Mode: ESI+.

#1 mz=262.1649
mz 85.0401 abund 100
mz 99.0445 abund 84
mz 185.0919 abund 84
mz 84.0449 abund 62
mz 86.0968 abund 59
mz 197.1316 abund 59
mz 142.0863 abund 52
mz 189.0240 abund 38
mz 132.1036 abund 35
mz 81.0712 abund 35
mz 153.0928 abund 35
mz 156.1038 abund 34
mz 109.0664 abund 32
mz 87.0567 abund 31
Best ion formula, uncertain: C12H24NO5+. This spectrum alone may not be enough to confirm it. Much of the strong signal is not assigned to this ion. Observed at 0.6 min.

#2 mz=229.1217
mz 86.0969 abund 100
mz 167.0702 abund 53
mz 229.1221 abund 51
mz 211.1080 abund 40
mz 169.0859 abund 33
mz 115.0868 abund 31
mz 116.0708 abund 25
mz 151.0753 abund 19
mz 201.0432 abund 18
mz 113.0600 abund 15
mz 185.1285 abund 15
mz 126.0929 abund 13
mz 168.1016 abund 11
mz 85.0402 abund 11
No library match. Formula: undetermined. Precursor loses C6H6 to 151.0753. Small ions: 113.0600 C6H9O2+, 86.0969 C5H12N+. Observed at 0.6 min.

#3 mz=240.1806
mz 195.1227 abund 100 C8H19O5+ (loss of C2H7N)
mz 89.0602 abund 47 C4H9O2+
mz 133.0860 abund 29
mz 196.1297 abund 10
mz 177.1123 abund 6 C8H17O4+ (loss of C2H9NO)
mz 151.0966 abund 5 C6H15O4+ (*OCCOCCOCCO)
mz 217.0161 abund 5
mz 107.0706 abund 4 C4H11O3+ (*OCCOCCO)
Likely 3,6,9,12-Tetraoxatetradecan-1-ol, CCOCCOCCOCCOCCO (C10H22O5, [M+NH4]+). Likely class: Organooxygen compounds. Observed at 0.6 min.
Structure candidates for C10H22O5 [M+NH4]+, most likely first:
  3,6,9,12-Tetraoxatetradecan-1-ol, CCOCCOCCOCCOCCO (0.72)
  other (0.28)

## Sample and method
Sample origin: Homo sapiens
MS platform: Q Exactive
Preparation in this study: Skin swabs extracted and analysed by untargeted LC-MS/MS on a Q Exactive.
Material: skin swab
Data set: MS Person Group 2
